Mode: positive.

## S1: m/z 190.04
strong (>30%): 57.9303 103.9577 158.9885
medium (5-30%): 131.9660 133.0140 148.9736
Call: Likely inorganic or metal-containing ion. A better scan would help confirm this. RT = 18.5 min

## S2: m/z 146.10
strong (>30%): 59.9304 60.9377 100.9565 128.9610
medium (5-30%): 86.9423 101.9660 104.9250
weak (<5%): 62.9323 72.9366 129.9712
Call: Likely inorganic or metal-containing ion. RT = 18.6 min

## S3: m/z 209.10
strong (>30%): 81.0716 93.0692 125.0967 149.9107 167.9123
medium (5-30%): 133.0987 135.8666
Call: Likely inorganic or metal-containing ion. A better scan would help confirm this. RT = 18.6 min

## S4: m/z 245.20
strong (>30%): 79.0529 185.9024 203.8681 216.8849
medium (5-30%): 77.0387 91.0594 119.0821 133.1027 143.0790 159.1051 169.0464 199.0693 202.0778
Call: Likely inorganic or metal-containing ion. A better scan would help confirm this. RT = 18.6 min

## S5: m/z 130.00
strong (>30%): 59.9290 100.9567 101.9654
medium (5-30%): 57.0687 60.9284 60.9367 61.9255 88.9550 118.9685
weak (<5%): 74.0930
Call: Likely inorganic or metal-containing ion. RT = 18.6 min

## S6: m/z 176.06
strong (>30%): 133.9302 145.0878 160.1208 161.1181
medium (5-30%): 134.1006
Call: Likely inorganic or metal-containing ion. A better scan would help confirm this. RT = 18.6 min

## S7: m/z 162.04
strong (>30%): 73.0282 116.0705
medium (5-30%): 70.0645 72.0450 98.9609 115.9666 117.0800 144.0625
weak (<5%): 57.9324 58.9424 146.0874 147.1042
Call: Unassigned. RT = 18.5 min

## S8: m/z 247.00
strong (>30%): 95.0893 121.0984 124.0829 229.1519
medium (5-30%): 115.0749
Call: Likely inorganic or metal-containing ion. A better scan would help confirm this. RT = 18.6 min

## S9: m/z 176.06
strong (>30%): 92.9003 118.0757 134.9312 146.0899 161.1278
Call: Likely inorganic or metal-containing ion. A better scan would help confirm this. RT = 18.5 min

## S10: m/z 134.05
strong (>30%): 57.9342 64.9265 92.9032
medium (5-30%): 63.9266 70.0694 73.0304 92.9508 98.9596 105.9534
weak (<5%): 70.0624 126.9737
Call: Likely inorganic or metal-containing ion. RT = 18.5 min

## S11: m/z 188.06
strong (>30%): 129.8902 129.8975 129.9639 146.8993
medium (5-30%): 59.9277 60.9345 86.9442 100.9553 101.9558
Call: Likely inorganic or metal-containing ion. RT = 18.5 min

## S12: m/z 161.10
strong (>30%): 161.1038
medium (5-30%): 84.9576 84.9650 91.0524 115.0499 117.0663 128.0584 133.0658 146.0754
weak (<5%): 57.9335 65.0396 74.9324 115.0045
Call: No confident match or formula. RT = 18.6 min

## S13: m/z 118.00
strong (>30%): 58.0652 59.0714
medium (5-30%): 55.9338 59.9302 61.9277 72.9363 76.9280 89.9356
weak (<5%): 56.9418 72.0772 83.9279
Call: Likely inorganic or metal-containing ion. A better scan would help confirm this. RT = 18.6 min

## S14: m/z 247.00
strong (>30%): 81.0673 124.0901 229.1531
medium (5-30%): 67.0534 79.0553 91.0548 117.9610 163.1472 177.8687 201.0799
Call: Likely inorganic or metal-containing ion. A better scan would help confirm this. RT = 18.5 min

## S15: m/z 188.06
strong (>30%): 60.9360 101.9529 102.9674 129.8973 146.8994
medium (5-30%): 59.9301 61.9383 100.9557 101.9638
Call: Likely inorganic or metal-containing ion. RT = 18.6 min

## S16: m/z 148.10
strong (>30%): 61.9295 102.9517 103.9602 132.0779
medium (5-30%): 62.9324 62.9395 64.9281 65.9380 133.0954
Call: Likely inorganic or metal-containing ion. RT = 18.5 min

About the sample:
Source: Mus musculus
Mass spectrometer: ABI Sciex 5600 TripleTOF
Sample metadata: material: serum; genotype: wild type; treatment: PCB126; chromatography: Reversed phase; ACQUITY UPLC BEH C18 (100 x 2.1mm,1.7um)
Title: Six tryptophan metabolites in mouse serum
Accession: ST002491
